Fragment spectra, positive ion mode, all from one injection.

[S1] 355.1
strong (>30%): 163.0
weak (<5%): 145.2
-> Likely Chlorogenic Acid, O=C(C=Cc1ccc(O)c(O)c1)OC1CC(O)(C(=O)O)CC(O)C1O or a close isomer (C16H18O9, [M+H]+). This scan alone may not settle the call. Estimated probability 0.81. Eluted at 17.9 min. CE 35.
Structure candidates for C16H18O9 [M+H]+, most likely first: Chlorogenic Acid, O=C(C=Cc1ccc(O)c(O)c1)OC1CC(O)(C(=O)O)CC(O)C1O 43%; Cryptochlorogenic acid, O=C(C=Cc1ccc(O)c(O)c1)OC1C(O)CC(O)(C(=O)O)CC1O 10%; 1-Caffeoylquinic acid, O=C(C=Cc1ccc(O)c(O)c1)OC1(C(=O)O)CC(O)C(O)C(O)C1 8%; O=C(C=Cc1ccc(O)c(O)c1)OC1CC(O)C(C(=O)O)C(O)C1O 3%; O=C(C=Cc1ccc(O)c(O)c1)OC(=O)C1(O)CC(O)C(O)C(O)C1 3%; other 33%

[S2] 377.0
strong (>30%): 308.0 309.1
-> Reads as inorganic or metal-containing ion. This scan alone may not settle the call. Estimated probability 0.78. Eluted at 24.1 min. CE 35.

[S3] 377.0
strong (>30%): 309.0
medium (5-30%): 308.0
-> Reads as inorganic or metal-containing ion. This scan alone may not settle the call. Estimated probability 0.78. Eluted at 24.2 min. CE 35.

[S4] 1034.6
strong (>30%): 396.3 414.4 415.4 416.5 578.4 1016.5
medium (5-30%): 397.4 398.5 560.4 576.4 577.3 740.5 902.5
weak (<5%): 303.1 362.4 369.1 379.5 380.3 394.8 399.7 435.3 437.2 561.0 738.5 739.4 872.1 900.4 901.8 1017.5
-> Peaks explained: 902.5 C44H72NO18+, 740.5 C39H66NO12+, 576.4 C29H54NO10+, 415.4 C26H55O3+, 397.4 C29H49+. Best ion formula, uncertain: C50H84NO21+. Estimated probability 0.90. Eluted at 21.3 min. CE 35.
Structure candidates, most likely first: Tomatine, CC1CCC2(NC1)OC1CC3C4CCC5CC(OC6OC(CO)C(OC7OC(CO)C(O)C(OC8OCC(O)C(O)C8O)C7OC7OC(CO)C(O)C(O)C7O)C(O)C6O)CCC5(C)C4CCC3(C)C1C2C as [M+H]+ 24%; Balanitin 7, CC1CCC2(OC1)OC1CC3C4CC=C5CC(OC6OC(CO)C(OC7OC(CO)C(O)C(OC8OCC(O)C(O)C8O)C7O)C(O)C6OC6OC(C)C(O)C(O)C6O)CCC5(C)C4CCC3(C)C1C2C as [M+NH4]+ 3%; other 73%

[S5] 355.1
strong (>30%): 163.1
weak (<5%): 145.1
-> Ion formula C16H19O9+; adduct and structure open. This scan alone may not settle the call. Eluted at 17.9 min. CE 35.

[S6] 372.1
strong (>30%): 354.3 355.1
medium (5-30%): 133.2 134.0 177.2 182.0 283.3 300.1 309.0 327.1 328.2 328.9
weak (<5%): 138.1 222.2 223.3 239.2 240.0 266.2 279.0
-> Best ion formula, uncertain: C16H22NO9+. Another ion of the same compound would help confirm this. Eluted at 17.9 min. CE 35.

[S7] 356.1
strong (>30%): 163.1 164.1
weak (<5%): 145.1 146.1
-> Ion formula C16H19O9+; adduct and structure open. What was isolated is the M+1 isotope of that ion. Eluted at 17.9 min. CE 35.

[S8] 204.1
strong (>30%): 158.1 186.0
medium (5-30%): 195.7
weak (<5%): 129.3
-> Best ion formula, uncertain: C8H14NO5+. This scan alone may not settle the call. Eluted at 16.9 min. CE 35.

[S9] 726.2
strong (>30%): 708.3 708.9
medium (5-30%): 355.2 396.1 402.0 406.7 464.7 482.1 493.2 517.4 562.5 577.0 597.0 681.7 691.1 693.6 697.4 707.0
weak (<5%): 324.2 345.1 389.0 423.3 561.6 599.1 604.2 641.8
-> Best ion formula, uncertain: C32H40NO18+. Another ion of the same compound would help confirm this. Eluted at 17.8 min. CE 35.

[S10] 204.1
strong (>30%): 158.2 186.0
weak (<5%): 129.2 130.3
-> Best ion formula, uncertain: C8H14NO5+. This scan alone may not settle the call. Eluted at 16.9 min. CE 35.

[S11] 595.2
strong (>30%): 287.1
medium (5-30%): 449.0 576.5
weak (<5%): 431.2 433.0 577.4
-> Best ion formula, uncertain: C27H31O15+. This scan alone may not settle the call. Eluted at 21.1 min. CE 35.

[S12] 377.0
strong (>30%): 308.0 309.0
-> Reads as inorganic or metal-containing ion. This scan alone may not settle the call. Estimated probability 0.78. Eluted at 24.2 min. CE 35.

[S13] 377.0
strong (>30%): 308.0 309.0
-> Reads as inorganic or metal-containing ion. This scan alone may not settle the call. Estimated probability 0.78. Eluted at 24.1 min. CE 35.

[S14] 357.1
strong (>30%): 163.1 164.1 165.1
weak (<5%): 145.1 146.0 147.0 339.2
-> Best ion formula, uncertain: C16H19O9+. What was isolated is the M+2 isotope of that ion. The spectrum may be mixed. Eluted at 17.8 min. CE 35.

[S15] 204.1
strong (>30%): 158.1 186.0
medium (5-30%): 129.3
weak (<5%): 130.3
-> Best ion formula, uncertain: C8H14NO5+. This scan alone may not settle the call. Eluted at 16.9 min. CE 35.

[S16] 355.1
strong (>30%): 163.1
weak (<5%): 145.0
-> Ion formula C16H19O9+; adduct and structure open. This scan alone may not settle the call. Eluted at 17.8 min. CE 35.

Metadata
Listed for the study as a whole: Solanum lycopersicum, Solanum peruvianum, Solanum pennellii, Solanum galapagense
Acquired on: LTQ-FT (Thermo Fisher Scientific)
Run details: organism: Solanum pennellii; cultivar: LA0716; tissue: fruit
Data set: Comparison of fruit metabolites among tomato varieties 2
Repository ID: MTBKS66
